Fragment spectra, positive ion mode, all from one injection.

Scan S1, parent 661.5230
55.0544 168 C4H7+
67.0542 525 C5H7+
69.0698 221 C5H9+
79.0541 217 C6H7+
81.0698 763 C6H9+
83.0853 138 C6H11+
85.0646 71 C5H9O+
93.0697 213 C7H9+
95.0854 699 C7H11+
97.0645 65 C6H9O+
97.1011 65 C7H13+
105.0698 79 C8H9+
107.0853 163 C8H11+
109.1011 341 C8H13+
119.0854 74 C9H11+
121.1012 192 C9H13+
123.1167 142 C9H15+
133.1011 70 C10H13+
135.1166 159 C10H15+
137.1324 73 C10H17+
147.1167 89 C11H15+
149.1325 65 C11H17+
243.2101 79 C18H27+
261.2204 237 C18H29O+
279.2313 999 C18H31O2+
297.2417 581 C18H33O3+
311.2565 87 C19H35O3+
329.2673 213 C19H37O4+
Call: Ion formula probably C37H73O9+. This ion alone may not settle the call. Eluted at 428 s.

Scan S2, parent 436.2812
55.0544 135 C4H7+
56.0496 97 C3H6N+
58.0653 112 C3H8N+
67.0542 172 C5H7+
69.0698 171 C5H9+
70.0652 69 C4H8N+
79.0540 98 C6H7+
81.0700 219 C6H9+
82.0650 74 C5H8N+
83.0855 92 C6H11+
84.0805 213 C5H10N+
93.0700 47 C7H9+
95.0853 195 C7H11+
97.1009 75 C7H13+
98.9837 187 H4O4P+
109.1011 96 C8H13+
136.0384 48 C7H6NO2+
150.0551 84 C8H8NO2+
155.0101 114 C3H8O5P+
173.0216 73 C3H10O6P+
178.0494 135 C9H8NO3+
196.0602 85
238.0701 57
264.2680 859 C18H34N+
282.2784 590 C18H36NO+
400.1231 48
418.2704 445 C21H41NO5P+ (loss of H2O)
436.2807 999 C21H43NO6P+ precursor
Call: Likely the lipid LPE O-16:2 (C21H42NO6P, [M+H]+). Eluted at 430 s.

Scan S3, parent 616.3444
54.9899 24
58.0654 71 C3H8N+
62.0602 183 C2H8NO+
81.0334 103 C5H5O+
83.0853 23
86.0598 238 C4H8NO+
95.0854 23
97.0282 34
98.9841 316 H4O4P+
99.0436 29
109.0284 199 C6H5O2+
127.0389 87 C6H7O3+
152.0701 30
162.0550 29
171.0054 62 C3H8O6P+
184.0368 61 C4H11NO5P+
207.0052 90 C6H8O6P+
225.0156 89 C6H10O7P+
243.0258 135 C6H12O8P+
268.0575 109 C8H15NO7P+
282.2803 38
286.0681 999 C8H17NO8P+
313.2720 72 C19H37O3+
450.4434 27
598.3350 55 C27H53NO11P+ (loss of H2O)
Call: C27H55NO12P+; most likely C27H54NO12P as [M+H]+. No structure assigned. Eluted at 433 s.
Ranked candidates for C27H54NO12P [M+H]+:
- CCCCCCCCCCCCCCCC(=O)OCC(O)COC1OC(COP(=O)(O)OCCN)C(O)C(O)C1O (in silico) 0.17
- none of these 0.83

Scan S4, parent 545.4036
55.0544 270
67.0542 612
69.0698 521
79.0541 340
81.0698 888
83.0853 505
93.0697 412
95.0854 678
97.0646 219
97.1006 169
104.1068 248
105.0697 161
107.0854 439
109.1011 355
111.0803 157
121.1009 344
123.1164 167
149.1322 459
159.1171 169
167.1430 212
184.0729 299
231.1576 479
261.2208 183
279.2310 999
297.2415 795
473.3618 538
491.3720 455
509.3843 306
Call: Neutral losses: 2 H2O to 509.3843, 3 H2O to 491.3720. Low-mass fragments fit 167.1430 C11H19O+, 159.1171 C12H15+, 149.1322 C11H17+, 123.1164 C9H15+, 121.1009 C9H13+, 111.0803 C7H11O+, 109.1011 C8H13+, 107.0854 C8H11+, 105.0697 C8H9+, 104.1068 C5H14NO+, 97.1006 C7H13+, 97.0646 C6H9O+, 95.0854 C7H11+, 93.0697 C7H9+, 83.0853 C6H11+, 81.0698 C6H9+, 79.0541 C6H7+, 69.0698 C5H9+, 67.0542 C5H7+, 55.0544 C4H7+. Eluted at 434 s.

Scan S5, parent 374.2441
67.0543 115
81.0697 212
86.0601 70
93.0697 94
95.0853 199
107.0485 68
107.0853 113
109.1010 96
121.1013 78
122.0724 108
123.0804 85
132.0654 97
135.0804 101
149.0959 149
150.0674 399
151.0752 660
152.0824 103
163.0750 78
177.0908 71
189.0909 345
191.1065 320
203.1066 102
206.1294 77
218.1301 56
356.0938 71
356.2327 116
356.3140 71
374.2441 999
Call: Neutral losses: H2O to 356.2327. Tentative formulas, best first: C21H32N3O3+ 0.53. Top candidate: [M+H]+ of C21H31N3O3. Under C21H32N3O3+: main product ions: 356.2327 C21H30N3O2+, 206.1294 C11H16N3O+, 203.1066 C13H15O2+, 191.1065 C12H15O2+, 189.0909 C12H13O2+, 177.0908 C11H13O2+, 163.0750 C10H11O2+, 152.0824 C7H10N3O+, 151.0752 C9H11O2+, 149.0959 C10H13O+, 135.0804 C9H11O+, 132.0654 C5H10NO3+, 123.0804 C8H11O+, 121.1013 C9H13+, 109.1010 C8H13+, 107.0853 C8H11+, 107.0485 C7H7O+, 95.0853 C7H11+, 93.0697 C7H9+, 86.0601 C4H8NO+, 81.0697 C6H9+, 67.0543 C5H7+. Eluted at 438 s.

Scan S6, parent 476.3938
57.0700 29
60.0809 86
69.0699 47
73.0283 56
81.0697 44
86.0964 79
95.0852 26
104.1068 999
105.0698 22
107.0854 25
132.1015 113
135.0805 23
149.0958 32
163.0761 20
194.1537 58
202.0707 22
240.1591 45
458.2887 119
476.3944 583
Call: Tentative formulas, best first: C26H54NO6+ 0.73. Under C26H54NO6+: peaks explained: 240.1591 C13H22NO3+, 194.1537 C12H20NO+, 81.0697 C6H9+, 73.0283 C3H5O2+, 69.0699 C5H9+. Eluted at 438 s.

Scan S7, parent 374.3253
67.0541 86 C5H7+
69.0699 100 C5H9+
81.0696 349 C6H9+
86.0597 126 C4H8NO+
90.0548 91 C3H8NO2+
93.0697 204 C7H9+
95.0854 422 C7H11+
107.0853 137 C8H11+
109.1009 86 C8H13+
121.1012 153 C9H13+
122.0724 145 C8H10O+•
123.1170 92 C9H15+
132.0652 103 C5H10NO3+
135.0799 111 C9H11O+
149.0961 260 C10H13O+
150.0674 623
150.0993 150
151.0752 999 C9H11O2+
152.0827 218 C9H12O2+•
163.0751 157
175.0750 109
189.0909 601
191.1066 559
203.1067 147
218.1303 90
356.0944 126
356.2332 172
374.3244 226 C21H44NO4+ precursor
Call: Ion formula probably C21H44NO4+. Likely class: Carboxylic acids and derivatives. This scan alone may not settle the call. Eluted at 439 s.

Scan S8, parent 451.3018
58.0651 53
64.9772 34
67.0542 64 C5H7+
69.0699 48 C5H9+
81.0697 83 C6H9+
95.0852 41 C7H11+
115.0365 118 C3H8NaO3+
119.0852 115 C9H11+
356.1647 43
397.3072 53
451.3021 999 C24H44NaO6+ precursor
Call: Ion formula probably C24H44NaO6+. Eluted at 440 s.
Ranked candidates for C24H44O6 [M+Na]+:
- ascr#31, CC(CCCCCCCCCCCCCC=CC(=O)O)OC1OC(C)C(O)CC1O 0.16
- oscr#31, CC1OC(OCCCCCCCCCCCCCCCC=CC(=O)O)C(O)CC1O 0.04
- none of these 0.80

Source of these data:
Sample origin: Mus musculus
Instrument: Q Exactive
Sample metadata: extract: 70% methanol; material: feces; genotype: wild type
Title: BAAT knockout mouse metabolome
